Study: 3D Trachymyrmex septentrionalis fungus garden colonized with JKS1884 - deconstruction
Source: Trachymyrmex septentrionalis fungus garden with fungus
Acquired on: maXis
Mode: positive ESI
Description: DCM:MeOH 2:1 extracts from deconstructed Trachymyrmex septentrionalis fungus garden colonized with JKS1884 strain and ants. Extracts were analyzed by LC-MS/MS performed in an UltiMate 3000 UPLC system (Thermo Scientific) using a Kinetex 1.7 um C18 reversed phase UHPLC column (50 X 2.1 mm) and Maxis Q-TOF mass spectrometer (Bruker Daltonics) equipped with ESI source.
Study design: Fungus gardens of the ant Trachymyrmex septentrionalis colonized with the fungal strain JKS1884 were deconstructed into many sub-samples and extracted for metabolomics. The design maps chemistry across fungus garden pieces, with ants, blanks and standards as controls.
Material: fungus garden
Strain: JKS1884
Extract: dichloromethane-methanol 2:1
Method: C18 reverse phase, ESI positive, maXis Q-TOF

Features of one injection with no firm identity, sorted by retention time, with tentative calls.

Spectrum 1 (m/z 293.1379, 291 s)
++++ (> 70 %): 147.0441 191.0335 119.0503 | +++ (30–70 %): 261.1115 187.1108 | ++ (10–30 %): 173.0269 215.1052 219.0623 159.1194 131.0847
Best ion formula, uncertain: C16H21O5+. This scan alone may not settle the call. Confidence 0.87.
Assigned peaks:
- 119.0503: C8H7O+ (loss of C8H14O4)
- 147.0441: C9H7O2+ (loss of C7H14O3)
- 191.0335: C10H7O4+ (loss of C6H14O)
- 261.1115: C15H17O4+ (loss of CH4O)

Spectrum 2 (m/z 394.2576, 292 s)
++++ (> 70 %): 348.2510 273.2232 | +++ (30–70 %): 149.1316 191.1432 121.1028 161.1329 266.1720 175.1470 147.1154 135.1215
Best ion formula, uncertain: C22H36NO5+. This scan alone may not settle the call.

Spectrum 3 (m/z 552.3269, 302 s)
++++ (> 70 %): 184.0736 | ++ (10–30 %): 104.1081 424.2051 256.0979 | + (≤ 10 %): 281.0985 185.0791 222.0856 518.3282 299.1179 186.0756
Tentatively the lipid LPC 18:2;O2 (C26H50NO9P, [M+H]+). Confidence 0.87.
Assigned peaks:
- 104.1081: C5H14NO+
- 184.0736: C5H15NO4P+
- 256.0979: C15H14NO3+

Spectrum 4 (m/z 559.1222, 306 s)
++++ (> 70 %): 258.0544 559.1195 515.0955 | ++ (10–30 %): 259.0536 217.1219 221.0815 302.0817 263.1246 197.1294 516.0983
Tentative formulas, best first: C29H18F3N4O5+, score 0.19.

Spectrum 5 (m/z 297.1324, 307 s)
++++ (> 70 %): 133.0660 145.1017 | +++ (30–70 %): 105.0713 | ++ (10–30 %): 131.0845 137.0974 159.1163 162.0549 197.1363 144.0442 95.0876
Best ion formula, uncertain: C15H21O6+.

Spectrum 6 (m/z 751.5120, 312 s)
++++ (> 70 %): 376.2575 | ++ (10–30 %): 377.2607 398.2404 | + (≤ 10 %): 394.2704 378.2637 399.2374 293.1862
Best ion formula, uncertain: C42H67N6O6+. Another ion of the same compound would help confirm this. Confidence 0.67.
Assigned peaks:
- 394.2704: C21H36N3O4+
- 398.2404: C18H32N5O5+

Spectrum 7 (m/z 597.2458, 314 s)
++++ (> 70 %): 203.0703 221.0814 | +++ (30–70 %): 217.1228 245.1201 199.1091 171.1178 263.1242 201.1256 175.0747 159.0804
Best ion formula, uncertain: C30H42ClO10+. Confidence 0.61.
Assigned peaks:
- 159.0804: C11H11O+
- 171.1178: C13H15+
- 175.0747: C11H11O2+
- 203.0703: C12H11O3+
- 217.1228: C14H17O2+
- 221.0814: C12H13O4+
Possible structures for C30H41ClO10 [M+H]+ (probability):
- Rhinomilisin A, CC(C)C1CCC(O)(CCl)C2C(=O)OCC(C(=O)OCC3(O)CCC(C(C)C)C4C=C(C(=O)O)COC(=O)C43)=CC12 (0.18)
- other (0.82)

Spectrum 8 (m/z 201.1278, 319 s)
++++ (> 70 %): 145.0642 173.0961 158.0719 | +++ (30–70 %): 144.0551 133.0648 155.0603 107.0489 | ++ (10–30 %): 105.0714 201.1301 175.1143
Best ion formula, uncertain: C14H17O+. This spectrum alone may not be enough to confirm it. Confidence 0.56.
Assigned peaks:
- 107.0489: C7H7O+ (loss of C7H10)
- 133.0648: C9H9O+ (loss of C5H8)
- 145.0642: C10H9O+ (loss of C4H8)
- 158.0719: C11H10O+•
- 173.0961: C12H13O+ (loss of C2H4)
- 201.1301: C14H17O+ (precursor)

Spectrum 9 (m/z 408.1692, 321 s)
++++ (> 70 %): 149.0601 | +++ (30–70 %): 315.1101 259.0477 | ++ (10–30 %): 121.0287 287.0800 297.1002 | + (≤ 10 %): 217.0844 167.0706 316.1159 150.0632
No confident match or formula.

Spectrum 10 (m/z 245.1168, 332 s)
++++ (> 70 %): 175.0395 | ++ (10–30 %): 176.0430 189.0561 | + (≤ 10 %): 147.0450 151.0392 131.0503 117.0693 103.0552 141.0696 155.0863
Ion C15H17O3+, likely [M+H]+ of C15H16O3; structure open. Confidence 0.84.
Assigned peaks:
- 147.0450: C9H7O2+ (loss of C6H10O)
- 175.0395: C10H7O3+ (loss of C5H10)

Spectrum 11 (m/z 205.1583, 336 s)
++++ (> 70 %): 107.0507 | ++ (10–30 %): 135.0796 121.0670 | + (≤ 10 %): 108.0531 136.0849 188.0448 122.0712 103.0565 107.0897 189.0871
Best ion formula, uncertain: C14H21O+. This spectrum alone may not be enough to confirm it. Some main peaks are unassigned, so the spectrum may be mixed.

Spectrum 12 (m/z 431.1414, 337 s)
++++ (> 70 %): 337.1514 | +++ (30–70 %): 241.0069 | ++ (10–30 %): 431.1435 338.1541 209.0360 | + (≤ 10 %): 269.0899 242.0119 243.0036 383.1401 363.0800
Best ion formula, uncertain: C20H28N2NaO3S2+.

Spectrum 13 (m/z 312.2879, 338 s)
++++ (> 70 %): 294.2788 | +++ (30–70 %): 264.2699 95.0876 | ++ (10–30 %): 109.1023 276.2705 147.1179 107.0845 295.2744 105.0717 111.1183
Tentatively the lipid SPB 19:2;O2 (C19H37NO2, [M+H]+). Confidence 0.79.
Assigned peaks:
- 109.1023: C8H13+
- 147.1179: C11H15+ (loss of C8H23NO2)
- 264.2699: C18H34N+ (loss of CH4O2)
- 276.2705: C19H34N+ (loss of 2 H2O)
- 294.2788: C19H36NO+ (loss of H2O)

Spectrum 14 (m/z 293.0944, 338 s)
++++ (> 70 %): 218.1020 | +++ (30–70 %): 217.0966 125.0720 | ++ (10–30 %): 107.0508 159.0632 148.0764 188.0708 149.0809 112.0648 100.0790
Fragments with one fitting formula: 125.0720 C6H9N2O+.

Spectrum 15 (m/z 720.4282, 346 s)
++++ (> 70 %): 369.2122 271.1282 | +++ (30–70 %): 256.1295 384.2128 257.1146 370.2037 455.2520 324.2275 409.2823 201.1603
No confident match or formula.
